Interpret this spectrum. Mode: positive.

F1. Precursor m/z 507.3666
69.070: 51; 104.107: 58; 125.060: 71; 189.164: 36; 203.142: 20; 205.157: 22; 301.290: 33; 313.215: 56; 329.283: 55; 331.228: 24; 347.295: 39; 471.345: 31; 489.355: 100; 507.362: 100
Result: Mass differences fit H2O to 489.355, 2 H2O to 471.345. Small ions: 125.060 C7H9O2+, 104.107 C5H14NO+, 69.070 C5H9+. Often a marker: 104.107 (choline); isomers are possible. Formula: undetermined. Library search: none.

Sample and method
Organism or sample type: Homo sapiens
Mass spectrometer: 6545 Q-TOF LC/MS
Dose: 40 uL injection
Study: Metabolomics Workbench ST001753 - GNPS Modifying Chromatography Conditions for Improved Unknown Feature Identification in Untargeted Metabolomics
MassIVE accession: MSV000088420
